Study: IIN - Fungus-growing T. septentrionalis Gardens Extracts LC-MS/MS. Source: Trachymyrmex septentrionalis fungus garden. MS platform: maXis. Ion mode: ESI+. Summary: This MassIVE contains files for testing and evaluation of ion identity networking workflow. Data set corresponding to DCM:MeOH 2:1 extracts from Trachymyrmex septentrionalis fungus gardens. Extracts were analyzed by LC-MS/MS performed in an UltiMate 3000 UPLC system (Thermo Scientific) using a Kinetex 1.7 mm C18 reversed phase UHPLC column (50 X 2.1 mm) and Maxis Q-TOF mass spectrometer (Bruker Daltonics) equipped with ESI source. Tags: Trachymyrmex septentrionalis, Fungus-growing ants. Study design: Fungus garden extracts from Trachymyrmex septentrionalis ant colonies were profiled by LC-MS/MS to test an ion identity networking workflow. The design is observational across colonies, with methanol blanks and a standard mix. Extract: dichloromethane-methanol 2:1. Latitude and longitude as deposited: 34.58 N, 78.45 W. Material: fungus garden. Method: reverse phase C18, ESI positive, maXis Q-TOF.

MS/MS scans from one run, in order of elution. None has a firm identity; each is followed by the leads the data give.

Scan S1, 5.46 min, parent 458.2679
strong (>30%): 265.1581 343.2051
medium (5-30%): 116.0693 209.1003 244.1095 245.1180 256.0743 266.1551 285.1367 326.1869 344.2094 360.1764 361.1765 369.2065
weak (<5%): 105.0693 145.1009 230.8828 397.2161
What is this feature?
Formula candidates: C30H36NO3+ 0.56; C22H40N3O5S+ 0.11. The first would be C30H35NO3 as [M+H]+. Assuming C30H36NO3+: peaks explained: 397.2161 C28H29O2+, 361.1765 C24H25O3+, 360.1764 C27H22N+, 343.2051 C25H27O+, 266.1551 C18H20NO+, 265.1581 C19H21O+, 256.0743 C18H10NO+, 245.1180 C15H17O3+, 145.1009 C11H13+, 116.0693 C5H10NO2+, 105.0693 C8H9+. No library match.

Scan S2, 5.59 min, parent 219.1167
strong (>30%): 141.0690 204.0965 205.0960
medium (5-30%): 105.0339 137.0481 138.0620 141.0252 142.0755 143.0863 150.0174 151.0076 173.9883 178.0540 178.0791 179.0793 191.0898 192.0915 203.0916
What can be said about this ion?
Tentative composition C17H15+. This spectrum alone may not be enough to confirm it. Much of the strong signal is not assigned to this ion.

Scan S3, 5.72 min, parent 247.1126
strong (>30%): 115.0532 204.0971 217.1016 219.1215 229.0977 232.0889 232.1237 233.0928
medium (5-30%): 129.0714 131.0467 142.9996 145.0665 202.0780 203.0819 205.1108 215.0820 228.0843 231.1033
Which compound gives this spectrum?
Tentative composition C18H15O+. Much of the strong signal is not assigned to this ion.
